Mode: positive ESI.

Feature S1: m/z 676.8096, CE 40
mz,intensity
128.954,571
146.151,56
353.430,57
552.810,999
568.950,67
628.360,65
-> Reads as inorganic or metal-containing ion. Estimated probability 0.65. Retention time: 1484 s.

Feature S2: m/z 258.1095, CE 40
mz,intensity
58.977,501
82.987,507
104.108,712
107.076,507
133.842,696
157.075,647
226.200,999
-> Ion formula probably C8H21NO6P+. Some main peaks are unassigned, so the spectrum may be mixed. Retention time: 762 s.

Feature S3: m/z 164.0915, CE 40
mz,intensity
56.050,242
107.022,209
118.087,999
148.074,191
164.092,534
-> Likely Bicine, O=C(O)CN(CCO)CCO (C6H13NO4, [M+H]+). Class: Carboxylic acids and derivatives. Estimated probability 0.86. Retention time: 492 s.
Peak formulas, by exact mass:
  56.050 C3H6N+ (loss of C3H8O4)
  118.087 C5H12NO2+ (loss of CH2O2)
  164.092 C6H14NO4+ (precursor)
Ranked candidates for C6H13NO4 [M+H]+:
  Bicine, O=C(O)CN(CCO)CCO (0.86)
  3(1),4-dihydroxy-isoleucine, CC(O)C(CO)C(N)C(=O)O (0.04)
  none of these (0.10)

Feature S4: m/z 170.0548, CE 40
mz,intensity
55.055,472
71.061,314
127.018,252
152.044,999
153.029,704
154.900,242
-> Mass differences fit NH3 to 153.029, H2O to 152.044. No confident formula. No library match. Retention time: 663 s.

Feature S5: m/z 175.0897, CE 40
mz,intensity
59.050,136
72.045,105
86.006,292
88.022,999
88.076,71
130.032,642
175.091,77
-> [M+H]+ of C7H14N2OS; best candidate, uncertain: N,N-dimethylmorpholine-4-carbothioamide, CN(C)C(=S)N1CCOCC1. Estimated probability 0.57. Retention time: 195 s.
Peak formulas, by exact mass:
  59.050 C3H7O+ (loss of C4H8N2S)
  72.045 C3H6NO+ (loss of C4H9NS)
  86.006 C3H4NS+ (loss of C4H11NO)
  88.022 C3H6NS+ (loss of C4H9NO)
  88.076 C4H10NO+ (loss of C3H5NS)
  130.032 C5H8NOS+ (loss of C2H7N)
  175.091 C7H15N2OS+ (precursor)
Ranked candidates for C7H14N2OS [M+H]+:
  N,N-dimethylmorpholine-4-carbothioamide, CN(C)C(=S)N1CCOCC1 (0.57)
  none of these (0.43)

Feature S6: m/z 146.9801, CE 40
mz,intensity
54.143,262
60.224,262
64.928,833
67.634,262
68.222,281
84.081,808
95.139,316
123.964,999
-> Reads as inorganic or metal-containing ion. Estimated probability 0.80. Retention time: 1362 s.

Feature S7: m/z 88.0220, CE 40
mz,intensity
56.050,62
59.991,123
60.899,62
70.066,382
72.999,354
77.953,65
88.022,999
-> Ion formula probably C3H6NS+. Estimated probability 0.54. Retention time: 187 s.
Peak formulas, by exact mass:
  56.050 C3H6N+ (loss of S)
  59.991 CH2NS+ (loss of C2H4)
  88.022 C3H6NS+ (precursor)
Ranked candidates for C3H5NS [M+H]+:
  Ethyl isothiocyanate, CCN=C=S (0.07)
  2-methyliminoethanethial, CN=CC=S (0.05)
  2-(methylamino)ethynethiol, CNC#CS (0.03)
  1-thionitrosoprop-1-ene, CC=CN=S (0.03)
  none of these (0.82)

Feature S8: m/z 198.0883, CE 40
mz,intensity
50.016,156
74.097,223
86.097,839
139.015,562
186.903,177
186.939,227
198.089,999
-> [M+H]+ of C6H16NO4P; best candidate, uncertain: 2-[hydroxy(methoxy)phosphoryl]oxyethyl-trimethylazanium, COP(=O)([O-])OCC[N+](C)(C)C. Estimated probability 0.53. Retention time: 538 s.
Peak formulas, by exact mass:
  74.097 C4H12N+ (loss of C2H5O4P)
  86.097 C5H12N+ (loss of CH5O4P)
  139.015 C3H8O4P+ (loss of C3H9N)
  198.089 C6H17NO4P+ (precursor)
Ranked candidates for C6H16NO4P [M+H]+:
  2-[hydroxy(methoxy)phosphoryl]oxyethyl-trimethylazanium, COP(=O)([O-])OCC[N+](C)(C)C (0.53)
  none of these (0.47)

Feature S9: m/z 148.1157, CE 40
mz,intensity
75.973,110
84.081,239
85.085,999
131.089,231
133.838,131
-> Mass differences fit NH3 to 131.089. No confident formula. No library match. Retention time: 1136 s.

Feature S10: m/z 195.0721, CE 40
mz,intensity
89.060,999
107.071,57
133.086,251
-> No confident formula. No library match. The spectrum may be mixed. Retention time: 213 s.

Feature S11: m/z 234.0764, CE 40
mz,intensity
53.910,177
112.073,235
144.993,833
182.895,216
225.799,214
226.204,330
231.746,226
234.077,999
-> Likely formula C7H17NO4S ([M+Na]+, ion C7H17NNaO4S+). Retention time: 646 s.

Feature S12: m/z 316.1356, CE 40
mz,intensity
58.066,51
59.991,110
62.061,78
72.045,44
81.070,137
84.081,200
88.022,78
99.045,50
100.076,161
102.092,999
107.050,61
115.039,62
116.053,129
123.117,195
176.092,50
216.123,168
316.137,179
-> Candidate ion formulas, none certain: C18H22NO2S+ 0.79; C12H23NNaO7+ 0.21. Assuming C18H22NO2S+: fragments: 123.117 C9H15+, 116.053 C5H10NS+, 107.050 C7H7O+, 102.092 C5H12NO+, 100.076 C5H10NO+, 99.045 C5H7O2+, 88.022 C3H6NS+, 84.081 C5H10N+, 81.070 C6H9+, 72.045 C3H6NO+, 62.061 C2H8NO+, 59.991 CH2NS+, 58.066 C3H8N+. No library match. The spectrum may be mixed. Retention time: 174 s.

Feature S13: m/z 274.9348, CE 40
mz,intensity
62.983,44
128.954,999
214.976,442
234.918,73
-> Reads as inorganic or metal-containing ion. Estimated probability 0.65. The spectrum may be mixed. Retention time: 1470 s.

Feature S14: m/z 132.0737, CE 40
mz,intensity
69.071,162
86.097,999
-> No confident formula. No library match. The spectrum may be mixed. Retention time: 467 s.

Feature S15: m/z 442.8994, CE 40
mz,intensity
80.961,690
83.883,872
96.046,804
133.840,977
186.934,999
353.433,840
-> Reads as inorganic or metal-containing ion. Estimated probability 0.65. Retention time: 1474 s.

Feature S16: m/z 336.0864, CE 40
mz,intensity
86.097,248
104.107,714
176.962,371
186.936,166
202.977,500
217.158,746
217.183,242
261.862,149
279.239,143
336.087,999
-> No confident formula. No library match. Retention time: 627 s.

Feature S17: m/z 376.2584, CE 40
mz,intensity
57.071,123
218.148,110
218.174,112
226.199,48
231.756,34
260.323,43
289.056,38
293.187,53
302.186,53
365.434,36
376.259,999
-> Ion formula probably C21H34N3O3+. The call may need more than this one scan. Retention time: 172 s.

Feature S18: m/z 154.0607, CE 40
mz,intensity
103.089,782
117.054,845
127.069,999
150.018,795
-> Ion formula probably C6H8N3O2+. Some main peaks are unassigned, so the spectrum may be mixed. Retention time: 369 s.

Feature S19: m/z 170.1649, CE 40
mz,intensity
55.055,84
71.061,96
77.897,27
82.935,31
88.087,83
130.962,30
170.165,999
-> Likely formula C9H19N3 ([M+H]+, ion C9H20N3+). Estimated probability 0.86. Retention time: 643 s.
Peak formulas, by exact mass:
  55.055 C4H7+ (loss of C5H13N3)
  71.061 C3H7N2+ (loss of C6H13N)
  88.087 C3H10N3+ (loss of C6H10)
  170.165 C9H20N3+ (precursor)
Ranked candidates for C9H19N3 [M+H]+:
  2-cyclohexyl-1,1-dimethylguanidine, CN(C)C(N)=NC1CCCCC1 (0.10)
  none of these (0.90)

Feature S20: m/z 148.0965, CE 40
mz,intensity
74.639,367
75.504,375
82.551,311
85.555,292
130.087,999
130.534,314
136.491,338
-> Composition C6H14NO3+; not identified further. This ion alone may not settle the call. Some main peaks are unassigned, so the spectrum may be mixed. Retention time: 294 s.

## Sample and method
MS platform: Thermo Q Exactive Orbitrap
Sample: material: DMEM with 10% fetal bovine serum; run type: medium control; group: DON; chromatography: HILIC; SeQuant ZIC-pHILIC 5um polymer, 150x2.1mm
Study: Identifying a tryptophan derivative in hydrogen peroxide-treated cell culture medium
